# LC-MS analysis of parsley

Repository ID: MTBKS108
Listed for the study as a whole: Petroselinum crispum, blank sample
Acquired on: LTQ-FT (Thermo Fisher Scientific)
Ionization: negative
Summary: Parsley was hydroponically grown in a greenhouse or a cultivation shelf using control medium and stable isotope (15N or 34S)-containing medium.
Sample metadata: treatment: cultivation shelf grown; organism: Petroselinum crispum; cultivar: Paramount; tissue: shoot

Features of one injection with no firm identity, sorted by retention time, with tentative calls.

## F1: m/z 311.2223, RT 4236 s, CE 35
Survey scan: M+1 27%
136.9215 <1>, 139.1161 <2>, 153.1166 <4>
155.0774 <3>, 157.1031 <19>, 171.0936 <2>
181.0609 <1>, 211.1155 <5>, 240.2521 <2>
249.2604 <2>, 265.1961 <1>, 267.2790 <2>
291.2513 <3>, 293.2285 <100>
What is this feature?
Ion formula probably C18H31O4-. Some main peaks are unassigned, so the spectrum may be mixed.

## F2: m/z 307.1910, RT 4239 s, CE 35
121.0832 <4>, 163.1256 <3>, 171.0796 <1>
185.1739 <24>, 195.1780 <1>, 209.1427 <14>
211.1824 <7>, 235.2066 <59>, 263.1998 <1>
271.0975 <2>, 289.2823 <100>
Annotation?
Ion formula probably C18H27O4-. Some main peaks are unassigned, so the spectrum may be mixed.

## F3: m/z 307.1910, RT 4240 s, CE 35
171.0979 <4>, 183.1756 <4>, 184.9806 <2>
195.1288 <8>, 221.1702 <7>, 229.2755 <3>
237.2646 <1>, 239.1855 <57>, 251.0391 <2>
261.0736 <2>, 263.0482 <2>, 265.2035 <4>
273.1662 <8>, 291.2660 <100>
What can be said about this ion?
Ion formula probably C18H27O4-. Some main peaks are unassigned, so the spectrum may be mixed.

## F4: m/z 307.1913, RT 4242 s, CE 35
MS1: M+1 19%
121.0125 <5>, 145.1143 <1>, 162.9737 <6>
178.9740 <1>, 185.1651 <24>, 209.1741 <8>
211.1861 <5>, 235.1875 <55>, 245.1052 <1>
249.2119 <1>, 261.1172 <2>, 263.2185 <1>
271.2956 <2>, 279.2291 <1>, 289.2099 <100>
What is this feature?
Ion formula probably C18H27O4-. A better scan would help confirm this. Some main peaks are unassigned, so the spectrum may be mixed.

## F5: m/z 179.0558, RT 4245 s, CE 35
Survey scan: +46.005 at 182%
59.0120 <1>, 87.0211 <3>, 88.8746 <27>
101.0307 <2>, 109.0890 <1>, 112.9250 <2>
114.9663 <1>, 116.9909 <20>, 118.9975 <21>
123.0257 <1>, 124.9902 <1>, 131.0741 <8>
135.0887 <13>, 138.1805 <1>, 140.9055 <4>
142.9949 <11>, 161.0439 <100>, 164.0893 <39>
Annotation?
Ion C6H11O6-, likely [M-H]- of C6H12O6; structure open.

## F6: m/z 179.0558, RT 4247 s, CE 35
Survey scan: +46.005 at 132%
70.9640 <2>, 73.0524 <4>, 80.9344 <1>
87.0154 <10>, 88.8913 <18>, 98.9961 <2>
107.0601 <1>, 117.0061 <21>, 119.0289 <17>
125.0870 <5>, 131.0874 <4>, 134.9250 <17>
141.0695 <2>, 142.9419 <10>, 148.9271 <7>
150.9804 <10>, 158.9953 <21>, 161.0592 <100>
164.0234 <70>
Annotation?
Ion formula probably C6H11O6-. A better scan would help confirm this. Some main peaks are unassigned, so the spectrum may be mixed.

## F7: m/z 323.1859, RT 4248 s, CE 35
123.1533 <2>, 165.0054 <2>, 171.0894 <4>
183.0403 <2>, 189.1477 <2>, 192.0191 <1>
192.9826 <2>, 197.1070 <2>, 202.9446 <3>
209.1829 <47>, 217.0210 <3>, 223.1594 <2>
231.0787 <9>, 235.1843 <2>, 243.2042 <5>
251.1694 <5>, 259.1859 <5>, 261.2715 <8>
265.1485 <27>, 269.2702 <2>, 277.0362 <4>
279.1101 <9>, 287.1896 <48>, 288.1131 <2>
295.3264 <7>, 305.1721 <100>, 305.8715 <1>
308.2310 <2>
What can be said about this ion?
Ion formula probably C18H27O5-. Some main peaks are unassigned, so the spectrum may be mixed.

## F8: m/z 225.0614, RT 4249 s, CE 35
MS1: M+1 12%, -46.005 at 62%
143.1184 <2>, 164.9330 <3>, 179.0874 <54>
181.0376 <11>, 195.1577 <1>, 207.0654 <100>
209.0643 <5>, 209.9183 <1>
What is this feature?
Ion formula probably C7H13O8-. Another ion of the same compound would help confirm this. Some main peaks are unassigned, so the spectrum may be mixed.

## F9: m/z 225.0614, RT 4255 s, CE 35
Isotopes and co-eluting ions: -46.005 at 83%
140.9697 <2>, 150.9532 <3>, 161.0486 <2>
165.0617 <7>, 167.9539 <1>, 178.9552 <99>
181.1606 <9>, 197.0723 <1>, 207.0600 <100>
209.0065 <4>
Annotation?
Ion formula probably C7H13O8-. Another ion of the same compound would help confirm this. Some main peaks are unassigned, so the spectrum may be mixed.

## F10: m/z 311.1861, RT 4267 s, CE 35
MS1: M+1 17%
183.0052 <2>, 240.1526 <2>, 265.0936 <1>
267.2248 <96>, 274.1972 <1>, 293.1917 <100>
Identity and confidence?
Ion formula probably C17H27O5-. Some main peaks are unassigned, so the spectrum may be mixed.

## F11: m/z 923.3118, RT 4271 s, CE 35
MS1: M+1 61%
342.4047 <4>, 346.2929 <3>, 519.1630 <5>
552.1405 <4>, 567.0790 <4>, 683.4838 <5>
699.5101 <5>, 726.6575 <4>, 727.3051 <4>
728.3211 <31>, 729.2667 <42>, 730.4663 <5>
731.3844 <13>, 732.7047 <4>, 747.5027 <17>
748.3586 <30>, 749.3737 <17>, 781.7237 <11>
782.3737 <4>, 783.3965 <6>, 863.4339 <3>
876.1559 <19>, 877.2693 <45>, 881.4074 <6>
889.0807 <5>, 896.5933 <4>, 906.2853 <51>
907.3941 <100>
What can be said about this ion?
Losses from the precursor: NH3 to 906.2853, C2H6O to 877.2693.

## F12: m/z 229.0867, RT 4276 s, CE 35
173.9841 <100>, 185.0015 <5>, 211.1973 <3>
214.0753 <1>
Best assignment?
Ion formula probably C14H13O3-. Another ion of the same compound would help confirm this. Some main peaks are unassigned, so the spectrum may be mixed.

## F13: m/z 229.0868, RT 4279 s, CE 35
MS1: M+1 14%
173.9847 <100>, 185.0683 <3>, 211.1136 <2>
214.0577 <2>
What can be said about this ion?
Ion formula probably C14H13O3-. Another ion of the same compound would help confirm this. Some main peaks are unassigned, so the spectrum may be mixed.

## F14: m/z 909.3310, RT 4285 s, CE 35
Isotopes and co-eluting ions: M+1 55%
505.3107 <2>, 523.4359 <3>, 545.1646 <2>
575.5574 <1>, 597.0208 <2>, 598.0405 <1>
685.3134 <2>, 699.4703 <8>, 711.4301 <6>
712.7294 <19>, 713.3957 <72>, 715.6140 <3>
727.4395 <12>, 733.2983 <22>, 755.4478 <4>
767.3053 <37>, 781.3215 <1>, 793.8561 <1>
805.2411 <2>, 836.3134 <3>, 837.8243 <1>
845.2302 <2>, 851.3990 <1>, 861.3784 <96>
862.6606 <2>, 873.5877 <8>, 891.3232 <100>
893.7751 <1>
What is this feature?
Losses from the precursor: H2O to 891.3232, C6H8O6 to 733.2983.

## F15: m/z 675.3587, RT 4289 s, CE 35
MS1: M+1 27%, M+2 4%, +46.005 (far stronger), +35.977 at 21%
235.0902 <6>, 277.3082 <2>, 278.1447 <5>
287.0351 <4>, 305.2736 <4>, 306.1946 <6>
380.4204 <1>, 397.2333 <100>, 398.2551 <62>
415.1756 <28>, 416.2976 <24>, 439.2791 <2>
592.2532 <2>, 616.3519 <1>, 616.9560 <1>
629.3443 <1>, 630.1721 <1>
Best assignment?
Tentative formulas, best first: C27H56N4O13P- (score 0.52, explains 88%). Under C27H56N4O13P-: main product ions: 415.1756 C16H32O10P-, 398.2551 C21H36NO6-, 306.1946 C13H29N3O3P-.

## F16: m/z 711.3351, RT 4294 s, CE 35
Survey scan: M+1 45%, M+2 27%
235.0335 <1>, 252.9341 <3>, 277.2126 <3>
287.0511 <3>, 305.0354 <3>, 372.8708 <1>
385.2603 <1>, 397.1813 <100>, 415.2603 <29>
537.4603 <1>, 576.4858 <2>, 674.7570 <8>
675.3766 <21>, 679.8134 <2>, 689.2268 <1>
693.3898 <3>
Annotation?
Tentative formulas, best first: C34H51N2O14- (score 0.13, explains 58%).

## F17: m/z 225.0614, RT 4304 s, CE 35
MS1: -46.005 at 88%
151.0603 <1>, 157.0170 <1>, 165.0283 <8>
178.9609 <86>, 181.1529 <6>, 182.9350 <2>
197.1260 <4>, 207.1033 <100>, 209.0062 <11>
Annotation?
Ion formula probably C7H13O8-. Some main peaks are unassigned, so the spectrum may be mixed.

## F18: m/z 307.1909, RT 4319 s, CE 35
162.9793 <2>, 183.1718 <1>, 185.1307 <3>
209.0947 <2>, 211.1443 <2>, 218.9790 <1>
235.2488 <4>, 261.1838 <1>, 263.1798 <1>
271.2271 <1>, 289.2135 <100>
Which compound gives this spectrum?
Ion formula probably C18H27O4-. Some main peaks are unassigned, so the spectrum may be mixed.

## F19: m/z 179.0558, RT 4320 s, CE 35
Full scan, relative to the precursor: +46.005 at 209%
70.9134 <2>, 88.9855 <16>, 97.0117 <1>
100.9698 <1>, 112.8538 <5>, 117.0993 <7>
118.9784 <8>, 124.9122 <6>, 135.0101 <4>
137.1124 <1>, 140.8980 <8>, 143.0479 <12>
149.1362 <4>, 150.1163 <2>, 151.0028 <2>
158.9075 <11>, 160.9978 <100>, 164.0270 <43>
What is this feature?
Ion formula probably C6H11O6-. Some main peaks are unassigned, so the spectrum may be mixed.
